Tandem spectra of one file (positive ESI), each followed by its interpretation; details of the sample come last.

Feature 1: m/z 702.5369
(133.0859 1.000) [C6H13O3+], (177.1114 0.500), (702.5356 0.331) [C35H76NO12+ precursor], (685.5074 0.289) [C35H73O12+ loss of NH3], (183.2092 0.216) [C13H27+], (271.2618 0.177) [C17H35O2+], (503.3030 0.145) [C22H47O12+ loss of C13H29N], (221.1369 0.138) [C10H21O5+], (227.2334 0.135), (175.0977 0.115) [C8H15O4+], (134.0886 0.115), (315.2896 0.106) [C19H39O3+], (362.2301 0.106) [C21H32NO4+], (117.0926 0.094) [C6H13O2+], (686.5098 0.074), (459.2803 0.070) [C20H43O11+], (127.1470 0.068) [C9H19+], (265.1638 0.061) [C12H25O6+]
Result: [M+NH4]+ of C35H72O12; a weak lead is CCCCCCCCCCCCCOCCOCCOCCOCCOCCOCCOCCOCCOCCOCCOCCO or something close to it. Likely class: Organooxygen compounds. Observed at 8.8 min.
Candidates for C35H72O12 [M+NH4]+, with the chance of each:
CCCCCCCCCCCCCOCCOCCOCCOCCOCCOCCOCCOCCOCCOCCOCCO (0.41)
CC(C)CCCCCCCCCCOCCOCCOCCOCCOCCOCCOCCOCCOCCOCCOCCO (0.07)
none of these (0.52)

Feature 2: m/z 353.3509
(353.3511 1.000) [C22H45N2O+ precursor], (216.2307 0.409) [C13H30NO+ loss of C9H15N], (324.3230 0.197) [C21H42NO+ loss of CH3N], (198.2217 0.091) [C13H28N+ loss of C9H17NO], (309.3263 0.045) [C20H41N2+ loss of C2H4O], (325.3290 0.044), (338.3427 0.036), (184.2038 0.027) [C12H26N+ loss of C10H19NO], (333.2065 0.026), (141.1039 0.025) [C7H13N2O+]
Result: C22H45N2O+; most likely C22H44N2O as [M+H]+. No structure assigned. This scan alone may not settle the call. Observed at 8.4 min.
Candidates, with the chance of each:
2-(2-heptadecyl-4,5-dihydroimidazol-1-yl)ethanol, CCCCCCCCCCCCCCCCCC1=NCCN1CCO as [M+H]+ (0.39)
2-[2-(15-methylhexadecyl)-4,5-dihydroimidazol-1-yl]ethanol, CC(C)CCCCCCCCCCCCCCC1=NCCN1CCO as [M+H]+ (0.07)
CCCCCCCCCCCCCCCC1=NCC[N+]1(CC)CCO as [M]+ (0.03)
none of these (0.51)

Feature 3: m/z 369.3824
(324.3246 1.000) [C21H42NO+ loss of C2H7N], (325.3268 0.232), (369.3813 0.150) [C23H49N2O+ precursor]
Result: Likely Stearamidopropyl dimethylamine, CCCCCCCCCCCCCCCCCC(=O)NCCCN(C)C or a close isomer (C23H48N2O, [M+H]+). Likely class: Fatty Acyls. Observed at 8.4 min.
Candidates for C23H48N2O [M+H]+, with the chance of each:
Stearamidopropyl dimethylamine, CCCCCCCCCCCCCCCCCC(=O)NCCCN(C)C (0.80)
none of these (0.20)

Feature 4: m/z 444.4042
(311.2935 1.000) [C20H39O2+ loss of C6H15NO2], (312.2970 0.238), (444.4048 0.127) [C26H54NO4+ precursor]
Result: Tentative composition C26H54NO4+. Observed at 9.3 min.
Candidates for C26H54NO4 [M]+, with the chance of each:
CCCCCCCCCCCCCCCCCC(=O)OCC[N+](C)(C)CCOCCO (in silico) (0.11)
none of these (0.89)

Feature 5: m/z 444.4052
(311.2942 1.000) [C20H39O2+ loss of C6H15NO2], (312.2968 0.215), (444.4043 0.115) [C26H54NO4+ precursor]
Result: Tentative composition C26H54NO4+. Observed at 9.2 min.
Candidates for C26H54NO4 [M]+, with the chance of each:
CCCCCCCCCCCCCCCCCC(=O)OCC[N+](C)(C)CCOCCO (in silico) (0.11)
none of these (0.89)

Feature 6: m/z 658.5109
(133.0856 1.000) [C6H13O3+], (177.1115 0.521), (221.1369 0.293) [C10H21O5+], (459.2759 0.208) [C20H43O11+ loss of C13H29N], (183.2107 0.164) [C13H27+], (641.4805 0.163) [C33H69O11+ loss of NH3], (315.2864 0.134) [C19H39O3+], (658.5084 0.129) [C33H72NO11+ precursor], (134.0886 0.117), (327.1961 0.103) [C21H27O3+], (117.0913 0.103) [C6H13O2+], (271.2631 0.095) [C17H35O2+], (283.1734 0.086) [C12H27O7+], (175.0949 0.081) [C8H15O4+], (265.1659 0.080) [C12H25O6+], (340.2171 0.072), (222.1366 0.065), (362.2340 0.062)
Result: C33H72NO11+; most likely C33H68O11 as [M+NH4]+. No structure assigned. Likely class: Organooxygen compounds. Observed at 8.8 min.
Candidates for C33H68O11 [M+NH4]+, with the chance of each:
C13-Alcohol-10-ethoxylate, CCCCCCCCCCCCCOCCOCCOCCOCCOCCOCCOCCOCCOCCOCCO (0.26)
CC(C)CCCCCCCCCCOCCOCCOCCOCCOCCOCCOCCOCCOCCOCCO (0.09)
none of these (0.65)

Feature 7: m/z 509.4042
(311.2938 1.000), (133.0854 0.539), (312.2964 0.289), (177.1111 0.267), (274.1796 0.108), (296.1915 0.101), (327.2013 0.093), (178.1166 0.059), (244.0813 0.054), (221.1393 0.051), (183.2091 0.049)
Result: Ion formula C27H57O8+; adduct and structure open. This ion alone may not settle the call. Some main peaks are unassigned, so the spectrum may be mixed. Observed at 8.9 min.

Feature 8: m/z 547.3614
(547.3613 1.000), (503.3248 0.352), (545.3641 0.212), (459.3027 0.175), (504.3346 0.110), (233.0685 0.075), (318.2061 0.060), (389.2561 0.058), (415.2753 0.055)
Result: Ion formula C27H56KO8+; adduct and structure open. This ion alone may not settle the call. Observed at 9.0 min.

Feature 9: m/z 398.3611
(309.2771 1.000) [C20H37O2+ loss of C4H11NO], (310.2815 0.248), (398.3570 0.175)
Result: [M]+ of C24H48NO3; a weak lead is CCCCCCCCC=CCCCCCCCC(=O)OCC[N+](C)(C)CCO or something close to it. Likely class: Fatty Acyls. Observed at 8.3 min.
Candidates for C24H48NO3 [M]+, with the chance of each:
CCCCCCCCC=CCCCCCCCC(=O)OCC[N+](C)(C)CCO (0.58)
none of these (0.42)

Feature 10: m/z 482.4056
(133.0867 1.000), (283.1748 0.672) [C12H27O7+ loss of C13H29N], (177.1117 0.557), (274.1798 0.281), (195.1229 0.173) [C8H19O5+], (480.3650 0.156), (465.3790 0.154) [C25H53O7+ loss of NH3], (284.1784 0.153), (239.1464 0.129) [C10H23O6+], (183.2112 0.125) [C13H27+], (151.1002 0.092), (296.1879 0.091), (178.1127 0.087), (221.1403 0.078), (466.3838 0.071), (240.1585 0.069) [C13H22NO3+], (117.0912 0.068) [C6H13O2+], (134.0882 0.064)
Result: C25H56NO7+; most likely C25H52O7 as [M+NH4]+. No structure assigned. Observed at 8.9 min.
Candidates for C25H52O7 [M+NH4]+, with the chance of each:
CCCCCCCCCCCCCOCCOCCOCCOCCOCCOCCO (0.24)
CCCCCCCCCCCC(C)OCCOCCOCCOCCOCCOCCO (in silico) (0.08)
none of these (0.68)

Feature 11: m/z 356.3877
(356.3875 1.000) [C23H50NO+ precursor], (216.2314 0.476) [C13H30NO+ loss of C10H20], (354.3548 0.127), (324.3237 0.123), (184.2066 0.065) [C12H26N+ loss of C11H24O], (217.2345 0.060), (214.2158 0.053) [C13H28NO+ loss of C10H22], (198.2237 0.052) [C13H28N+ loss of C10H22O], (325.3340 0.031), (338.3323 0.029), (353.3539 0.020)
Result: [M]+ of C23H50NO; a weak lead is didecyl-(2-hydroxyethyl)-methylazanium, CCCCCCCCCC[N+](C)(CCO)CCCCCCCCCC or something close to it. Likely class: Organonitrogen compounds. Observed at 8.4 min.
Candidates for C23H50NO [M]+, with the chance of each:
didecyl-(2-hydroxyethyl)-methylazanium, CCCCCCCCCC[N+](C)(CCO)CCCCCCCCCC (0.68)
none of these (0.32)

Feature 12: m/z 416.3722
(297.2768 1.000) [C19H37O2+ loss of C5H13NO2], (298.2789 0.234), (416.3712 0.098) [C24H50NO4+ precursor]
Result: Tentative composition C24H50NO4+. Observed at 8.3 min.
Candidates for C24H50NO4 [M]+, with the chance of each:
CCCCCCCCCCCCCCCCC(=O)OCC[N+](C)(CCO)CCO (in silico) (0.11)
none of these (0.89)

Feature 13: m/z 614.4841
(133.0862 1.000) [C6H13O3+], (177.1119 0.727), (597.4572 0.225) [C31H65O10+ loss of NH3], (183.2102 0.182) [C13H27+], (415.2526 0.176) [C18H39O10+ loss of C13H29N], (221.1378 0.174) [C10H21O5+], (271.2612 0.167) [C17H35O2+], (315.2864 0.148) [C19H39O3+], (598.4625 0.147), (227.2362 0.113) [C15H31O+], (340.2208 0.105), (614.4794 0.103) [C31H68NO10+ precursor], (134.0892 0.080), (178.1156 0.073), (135.0920 0.070), (265.1605 0.064) [C19H21O+], (113.1334 0.062) [C8H17+], (175.0955 0.059) [C8H15O4+]
Result: C31H68NO10+; most likely C31H64O10 as [M+NH4]+. No structure assigned. Likely class: Organooxygen compounds. Observed at 8.8 min.
Candidates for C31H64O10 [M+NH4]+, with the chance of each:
CCCCCCCCCCCCCOCCOCCOCCOCCOCCOCCOCCOCCOCCO (0.37)
CC(C)CCCCCCCCCCOCCOCCOCCOCCOCCOCCOCCOCCOCCO (0.06)
CCCCCCCCCCC(C)COCCOCCOCCOCCOCCOCCOCCOCCOCCO (0.04)
none of these (0.53)

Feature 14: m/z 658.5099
(133.0857 1.000) [C6H13O3+], (177.1115 0.698), (641.4814 0.387) [C33H69O11+ loss of NH3], (658.5073 0.348) [C33H72NO11+ precursor], (271.2624 0.244) [C17H35O2+], (459.2776 0.236) [C20H43O11+ loss of C13H29N], (183.2100 0.224) [C13H27+], (221.1378 0.198) [C10H21O5+], (315.2887 0.177) [C19H39O3+], (265.1631 0.163) [C12H25O6+], (642.4819 0.146), (227.2341 0.138), (178.1157 0.099), (134.0889 0.096), (175.0966 0.083) [C8H15O4+], (309.1878 0.071), (415.2504 0.069) [C18H39O10+], (283.1710 0.066) [C19H23O2+]
Result: [M+NH4]+ of C33H68O11; a weak lead is C13-Alcohol-10-ethoxylate, CCCCCCCCCCCCCOCCOCCOCCOCCOCCOCCOCCOCCOCCOCCO or something close to it. Likely class: Organooxygen compounds. Observed at 8.8 min.
Candidates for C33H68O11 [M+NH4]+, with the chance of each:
C13-Alcohol-10-ethoxylate, CCCCCCCCCCCCCOCCOCCOCCOCCOCCOCCOCCOCCOCCOCCO (0.41)
CC(C)CCCCCCCCCCOCCOCCOCCOCCOCCOCCOCCOCCOCCOCCO (0.04)
none of these (0.55)

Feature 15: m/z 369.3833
(324.3259 1.000) [C21H42NO+ loss of C2H7N], (369.3831 0.202) [C23H49N2O+ precursor], (325.3286 0.199)
Result: Likely Stearamidopropyl dimethylamine, CCCCCCCCCCCCCCCCCC(=O)NCCCN(C)C or a close isomer (C23H48N2O, [M+H]+). Likely class: Fatty Acyls. Observed at 8.4 min.
Candidates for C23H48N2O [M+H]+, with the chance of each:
Stearamidopropyl dimethylamine, CCCCCCCCCCCCCCCCCC(=O)NCCCN(C)C (0.80)
none of these (0.20)

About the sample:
Species named by the depositors: Homo sapiens
Acquired on: maXis
Sample: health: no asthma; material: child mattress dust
Project: Mattress Dust
Accession: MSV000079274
